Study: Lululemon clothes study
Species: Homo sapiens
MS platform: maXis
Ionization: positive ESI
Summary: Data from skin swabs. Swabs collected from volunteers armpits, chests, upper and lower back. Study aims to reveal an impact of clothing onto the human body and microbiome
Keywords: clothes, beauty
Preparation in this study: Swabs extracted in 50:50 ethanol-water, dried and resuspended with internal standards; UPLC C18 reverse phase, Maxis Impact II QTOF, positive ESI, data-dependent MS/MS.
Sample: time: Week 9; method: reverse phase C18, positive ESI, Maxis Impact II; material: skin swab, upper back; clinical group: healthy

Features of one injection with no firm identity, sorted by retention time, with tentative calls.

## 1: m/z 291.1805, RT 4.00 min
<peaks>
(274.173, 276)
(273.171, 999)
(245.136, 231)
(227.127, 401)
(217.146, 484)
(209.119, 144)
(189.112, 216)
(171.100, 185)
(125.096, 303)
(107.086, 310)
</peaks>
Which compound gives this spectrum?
Ion formula probably C14H27O6+.
Peak assignments: 107.086 = C8H11+ (loss of C6H16O6); 125.096 = C8H13O+ (loss of C6H14O5); 171.100 = C9H15O3+ (loss of C5H12O3); 189.112 = C9H17O4+ (loss of C5H10O2); 209.119 = C12H17O3+ (loss of C2H10O3); 227.127 = C12H19O4+ (loss of C2H8O2); 245.136 = C12H21O5+ (loss of C2H6O); 273.171 = C14H25O5+ (loss of H2O)
Structure candidates for C14H26O6 [M+H]+, most likely first: 9-O-(2,3-dihydroxypropyl) 1-O-ethyl nonanedioate, CCOC(=O)CCCCCCCC(=O)OCC(O)CO (in silico) (0.16); something else (0.84)

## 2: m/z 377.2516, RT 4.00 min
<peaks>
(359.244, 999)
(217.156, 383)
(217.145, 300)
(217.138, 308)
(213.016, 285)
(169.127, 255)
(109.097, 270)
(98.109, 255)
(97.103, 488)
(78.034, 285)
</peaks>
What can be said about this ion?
The ion is C19H37O7+. A better scan would help confirm this. Some main peaks are unassigned, so the spectrum may be mixed.

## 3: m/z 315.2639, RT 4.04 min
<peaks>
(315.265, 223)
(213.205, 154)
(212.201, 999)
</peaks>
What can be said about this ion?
Tentatively 2-[3-(decanoylamino)propyl-dimethylazaniumyl]acetate, CCCCCCCCCC(=O)NCCC[N+](C)(C)CC(=O)[O-] (C17H34N2O3, [M+H]+).
Peak assignments: 212.201 = C13H26NO+ (loss of C4H9NO2); 315.265 = C17H35N2O3+ (precursor)
Structure candidates for C17H34N2O3 [M+H]+, most likely first: 2-[3-(decanoylamino)propyl-dimethylazaniumyl]acetate, CCCCCCCCCC(=O)NCCC[N+](C)(C)CC(=O)[O-] (0.54); something else (0.46)

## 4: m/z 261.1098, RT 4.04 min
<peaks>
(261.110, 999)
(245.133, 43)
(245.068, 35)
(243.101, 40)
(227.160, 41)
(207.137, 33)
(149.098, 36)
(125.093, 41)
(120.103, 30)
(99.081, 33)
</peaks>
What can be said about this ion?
Ion formula probably C13H18NaO4+. This ion alone may not settle the call.

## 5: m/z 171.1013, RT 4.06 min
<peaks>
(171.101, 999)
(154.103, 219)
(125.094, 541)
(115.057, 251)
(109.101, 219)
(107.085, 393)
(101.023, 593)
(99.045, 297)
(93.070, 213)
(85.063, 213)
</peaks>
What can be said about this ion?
Ion C9H15O3+, likely [M+H]+ of C9H14O3; structure open.

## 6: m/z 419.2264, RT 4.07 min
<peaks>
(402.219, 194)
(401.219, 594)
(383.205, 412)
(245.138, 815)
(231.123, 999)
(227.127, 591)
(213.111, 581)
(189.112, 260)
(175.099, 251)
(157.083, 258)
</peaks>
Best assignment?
Ion formula probably C20H35O9+.
Peak assignments: 189.112 = C9H17O4+; 213.111 = C11H17O4+; 227.127 = C12H19O4+ (loss of C8H16O5); 231.123 = C11H19O5+ (loss of C9H16O4); 245.138 = C12H21O5+ (loss of C8H14O4); 383.205 = C20H31O7+ (loss of 2 H2O); 401.219 = C20H33O8+ (loss of H2O)

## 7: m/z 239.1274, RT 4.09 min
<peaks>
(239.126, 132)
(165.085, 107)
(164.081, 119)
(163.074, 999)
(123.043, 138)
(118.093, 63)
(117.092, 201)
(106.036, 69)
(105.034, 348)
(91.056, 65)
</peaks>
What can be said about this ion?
Ion C13H19O4+, likely [M+H]+ of C13H18O4; structure open. A better scan would help confirm this.
Peak assignments: 91.056 = C7H7+ (loss of C6H12O4); 105.034 = C7H5O+ (loss of C6H14O3); 117.092 = C6H13O2+ (loss of C7H6O2); 123.043 = C7H7O2+ (loss of C6H12O2); 163.074 = C10H11O2+ (loss of C3H8O2); 239.126 = C13H19O4+ (precursor)
Structure candidates for C13H18O4 [M+H]+, most likely first: 1-(2-hydroxypropoxy)propan-2-yl benzoate, CC(O)COCC(C)OC(=O)c1ccccc1 (0.34); 1-(1-hydroxypropan-2-yloxy)propan-2-yl benzoate, CC(CO)OCC(C)OC(=O)c1ccccc1 (0.08); something else (0.58)

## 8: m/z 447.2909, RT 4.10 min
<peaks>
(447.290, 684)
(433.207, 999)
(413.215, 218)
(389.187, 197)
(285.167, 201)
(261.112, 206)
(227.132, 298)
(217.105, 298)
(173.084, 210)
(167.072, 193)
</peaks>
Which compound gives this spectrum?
Ion formula probably C21H44NaO8+. This ion alone may not settle the call. Some main peaks are unassigned, so the spectrum may be mixed.

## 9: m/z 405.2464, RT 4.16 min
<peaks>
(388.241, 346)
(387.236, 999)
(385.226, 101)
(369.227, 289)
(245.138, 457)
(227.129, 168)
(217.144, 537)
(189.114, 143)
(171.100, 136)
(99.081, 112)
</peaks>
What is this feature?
Ion formula probably C20H37O8+.
Peak assignments: 99.081 = C6H11O+; 171.100 = C9H15O3+; 189.114 = C9H17O4+; 217.144 = C11H21O4+ (loss of C9H16O4); 227.129 = C12H19O4+ (loss of C8H18O4); 245.138 = C12H21O5+ (loss of C8H16O3); 369.227 = C20H33O6+ (loss of 2 H2O); 387.236 = C20H35O7+ (loss of H2O)

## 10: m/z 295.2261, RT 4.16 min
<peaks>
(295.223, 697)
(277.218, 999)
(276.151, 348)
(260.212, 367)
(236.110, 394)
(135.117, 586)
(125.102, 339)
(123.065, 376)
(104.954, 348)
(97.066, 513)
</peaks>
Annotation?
The ion is C18H31O3+. Some main peaks are unassigned, so the spectrum may be mixed.

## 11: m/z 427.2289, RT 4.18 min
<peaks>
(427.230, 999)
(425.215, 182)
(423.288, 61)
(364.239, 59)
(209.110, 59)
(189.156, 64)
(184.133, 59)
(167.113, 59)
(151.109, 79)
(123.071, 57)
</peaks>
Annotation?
The ion is C20H36NaO8+. This ion alone may not settle the call.

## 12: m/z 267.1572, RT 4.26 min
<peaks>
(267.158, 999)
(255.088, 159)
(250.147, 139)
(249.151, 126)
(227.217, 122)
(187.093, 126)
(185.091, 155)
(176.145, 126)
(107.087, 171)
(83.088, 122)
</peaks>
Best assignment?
Ion formula probably C15H23O4+. A better scan would help confirm this. Some main peaks are unassigned, so the spectrum may be mixed.

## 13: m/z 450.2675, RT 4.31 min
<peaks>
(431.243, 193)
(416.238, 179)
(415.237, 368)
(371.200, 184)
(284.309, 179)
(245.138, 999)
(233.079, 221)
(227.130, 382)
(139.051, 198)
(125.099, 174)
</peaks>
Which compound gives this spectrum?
The ion is C21H40NO9+. Class: Glycerolipids. A better scan would help confirm this.
Peak assignments: 233.079 = C13H13O4+; 245.138 = C12H21O5+; 415.237 = C21H35O8+ (loss of H2O + NH3)

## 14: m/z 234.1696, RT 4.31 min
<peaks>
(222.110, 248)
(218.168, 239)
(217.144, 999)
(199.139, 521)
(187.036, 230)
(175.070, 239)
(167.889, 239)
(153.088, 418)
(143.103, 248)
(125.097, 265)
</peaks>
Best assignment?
Ion formula probably C11H24NO4+. Some main peaks are unassigned, so the spectrum may be mixed.

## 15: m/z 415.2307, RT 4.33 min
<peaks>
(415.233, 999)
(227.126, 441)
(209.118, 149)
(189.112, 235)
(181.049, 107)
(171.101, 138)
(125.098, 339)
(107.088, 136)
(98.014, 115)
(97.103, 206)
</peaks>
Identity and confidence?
Ion formula probably C21H35O8+. This ion alone may not settle the call.
Peak assignments: 97.103 = C7H13+; 125.098 = C8H13O+; 171.101 = C9H15O3+; 181.049 = C9H9O4+; 189.112 = C9H17O4+; 209.118 = C12H17O3+; 227.126 = C12H19O4+ (loss of C9H16O4); 415.233 = C21H35O8+ (precursor)

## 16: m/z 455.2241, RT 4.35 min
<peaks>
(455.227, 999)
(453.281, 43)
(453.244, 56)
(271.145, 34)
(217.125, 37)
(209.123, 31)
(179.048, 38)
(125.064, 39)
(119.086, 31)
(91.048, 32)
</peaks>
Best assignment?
The ion is C21H36NaO9+. This ion alone may not settle the call.

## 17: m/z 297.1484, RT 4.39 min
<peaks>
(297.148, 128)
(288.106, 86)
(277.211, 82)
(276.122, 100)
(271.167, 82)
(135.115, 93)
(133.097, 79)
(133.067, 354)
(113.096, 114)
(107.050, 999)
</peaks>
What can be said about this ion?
Ion C19H21O3+, likely [M+H]+ of C19H20O3; structure open.
Peak assignments: 107.050 = C7H7O+ (loss of C12H14O2); 113.096 = C7H13O+ (loss of C12H8O2); 135.115 = C10H15+ (loss of C9H6O3); 297.148 = C19H21O3+ (precursor)

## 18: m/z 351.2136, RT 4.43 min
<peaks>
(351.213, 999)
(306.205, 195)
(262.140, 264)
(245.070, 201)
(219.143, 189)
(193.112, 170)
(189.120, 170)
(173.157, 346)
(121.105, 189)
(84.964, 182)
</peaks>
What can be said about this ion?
Ion formula probably C20H31O5+. A better scan would help confirm this. Some main peaks are unassigned, so the spectrum may be mixed.

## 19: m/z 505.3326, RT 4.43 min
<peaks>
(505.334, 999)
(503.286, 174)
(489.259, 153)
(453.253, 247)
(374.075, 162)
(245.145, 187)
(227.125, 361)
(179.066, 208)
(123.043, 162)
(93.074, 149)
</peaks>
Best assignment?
Ion formula probably C24H50NaO9+. This ion alone may not settle the call.

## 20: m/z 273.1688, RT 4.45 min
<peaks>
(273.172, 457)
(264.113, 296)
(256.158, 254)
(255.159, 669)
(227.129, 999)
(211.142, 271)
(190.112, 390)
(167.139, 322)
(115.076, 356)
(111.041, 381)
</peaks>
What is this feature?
Neutral losses: H2O to 255.159, C2H6O to 227.129.

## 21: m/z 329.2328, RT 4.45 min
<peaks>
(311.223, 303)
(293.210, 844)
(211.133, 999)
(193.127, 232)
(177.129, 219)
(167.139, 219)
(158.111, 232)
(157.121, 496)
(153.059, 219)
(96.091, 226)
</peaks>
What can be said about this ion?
Ion formula probably C18H33O5+. Some main peaks are unassigned, so the spectrum may be mixed.

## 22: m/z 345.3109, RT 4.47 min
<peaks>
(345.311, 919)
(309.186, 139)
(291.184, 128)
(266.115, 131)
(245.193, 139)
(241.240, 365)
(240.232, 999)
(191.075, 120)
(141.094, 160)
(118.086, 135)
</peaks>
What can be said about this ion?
By mass alone: 118.086 C5H12NO2+. Ranked ion formulas (unconfirmed): C19H41N2O3+, score 0.11.

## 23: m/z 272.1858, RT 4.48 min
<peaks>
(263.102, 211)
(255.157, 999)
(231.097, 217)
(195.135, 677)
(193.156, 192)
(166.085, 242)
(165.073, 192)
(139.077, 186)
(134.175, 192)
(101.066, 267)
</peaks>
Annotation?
Ion formula probably C14H26NO4+. A better scan would help confirm this. Some main peaks are unassigned, so the spectrum may be mixed.

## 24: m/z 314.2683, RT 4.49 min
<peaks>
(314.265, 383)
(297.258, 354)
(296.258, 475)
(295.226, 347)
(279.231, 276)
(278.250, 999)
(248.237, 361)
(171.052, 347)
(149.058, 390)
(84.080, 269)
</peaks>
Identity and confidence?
The ion is C18H36NO3+. Some main peaks are unassigned, so the spectrum may be mixed.

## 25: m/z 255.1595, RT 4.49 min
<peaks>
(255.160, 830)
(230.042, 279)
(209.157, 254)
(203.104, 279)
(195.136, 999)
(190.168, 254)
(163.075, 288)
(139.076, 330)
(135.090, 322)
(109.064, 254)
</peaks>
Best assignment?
Ion formula probably C14H23O4+. Some main peaks are unassigned, so the spectrum may be mixed.

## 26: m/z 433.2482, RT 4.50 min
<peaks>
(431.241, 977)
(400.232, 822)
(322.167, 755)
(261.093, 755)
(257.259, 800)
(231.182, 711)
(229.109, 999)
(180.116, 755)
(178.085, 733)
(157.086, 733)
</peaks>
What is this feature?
Ion formula probably C21H37O9+. A better scan would help confirm this. Some main peaks are unassigned, so the spectrum may be mixed.

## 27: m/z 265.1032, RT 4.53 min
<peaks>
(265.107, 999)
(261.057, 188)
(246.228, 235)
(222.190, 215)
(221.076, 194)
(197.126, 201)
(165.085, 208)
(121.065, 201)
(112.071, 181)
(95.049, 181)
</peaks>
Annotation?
Ion formula probably C12H18NaO5+. This ion alone may not settle the call.

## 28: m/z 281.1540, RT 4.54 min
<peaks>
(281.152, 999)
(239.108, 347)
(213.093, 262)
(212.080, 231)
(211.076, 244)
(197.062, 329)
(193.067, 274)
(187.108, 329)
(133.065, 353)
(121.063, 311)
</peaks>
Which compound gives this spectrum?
Ion formula probably C19H21O2+. Some main peaks are unassigned, so the spectrum may be mixed.

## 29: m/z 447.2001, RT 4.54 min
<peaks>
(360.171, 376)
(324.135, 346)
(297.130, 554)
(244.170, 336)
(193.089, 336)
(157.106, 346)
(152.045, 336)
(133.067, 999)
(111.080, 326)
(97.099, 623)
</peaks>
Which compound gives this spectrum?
Ion formula probably C24H31O8+. A better scan would help confirm this. Some main peaks are unassigned, so the spectrum may be mixed.

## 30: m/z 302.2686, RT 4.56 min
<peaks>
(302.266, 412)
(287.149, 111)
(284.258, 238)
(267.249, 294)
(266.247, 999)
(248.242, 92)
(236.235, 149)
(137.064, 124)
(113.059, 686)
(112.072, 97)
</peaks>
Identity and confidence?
Ion formula probably C17H36NO3+.
Peak assignments: 113.059 = C6H9O2+ (loss of C11H27NO); 236.235 = C16H30N+ (loss of CH6O3); 266.247 = C17H32NO+ (loss of 2 H2O); 284.258 = C17H34NO2+ (loss of H2O); 302.266 = C17H36NO3+ (precursor)

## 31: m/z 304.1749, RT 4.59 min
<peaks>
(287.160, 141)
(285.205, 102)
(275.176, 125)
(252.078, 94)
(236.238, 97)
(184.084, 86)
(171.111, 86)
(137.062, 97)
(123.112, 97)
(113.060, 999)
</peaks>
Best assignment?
Ion formula probably C14H26NO6+. A better scan would help confirm this.
Peak assignments: 113.060 = C6H9O2+ (loss of C8H17NO4)
Structure candidates for C14H22O6 [M+NH4]+, most likely first: C=C(C)C(=O)OCCOCCOCCOC(=O)C(=C)C (0.18); something else (0.82)

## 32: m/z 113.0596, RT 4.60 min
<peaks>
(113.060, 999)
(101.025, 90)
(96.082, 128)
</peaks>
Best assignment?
Ion formula probably C6H9O2+. May be an in-source fragment.

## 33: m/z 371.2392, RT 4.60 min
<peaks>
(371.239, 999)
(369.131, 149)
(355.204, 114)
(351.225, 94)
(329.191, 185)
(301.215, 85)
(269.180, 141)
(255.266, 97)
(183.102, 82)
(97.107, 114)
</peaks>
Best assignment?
The ion is C18H36NaO6+. This ion alone may not settle the call.

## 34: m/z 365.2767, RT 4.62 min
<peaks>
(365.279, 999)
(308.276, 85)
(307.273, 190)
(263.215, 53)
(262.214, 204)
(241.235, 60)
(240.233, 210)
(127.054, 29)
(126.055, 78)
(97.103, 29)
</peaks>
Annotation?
Lauramidopropyl betaine, CCCCCCCCCCCC(=O)NCCC[N+](C)(C)CC(=O)[O-] or a close isomer (C19H38N2O3, [M+Na]+). A better scan would help confirm this.
Peak assignments: 126.055 = C6H8NO2+; 127.054 = C10H7+; 240.233 = C15H30NO+ (loss of C4H8NNaO2); 365.279 = C19H38N2NaO3+ (precursor)
Structure candidates for C19H38N2O3 [M+Na]+, most likely first: Lauramidopropyl betaine, CCCCCCCCCCCC(=O)NCCC[N+](C)(C)CC(=O)[O-] (0.93); something else (0.07)
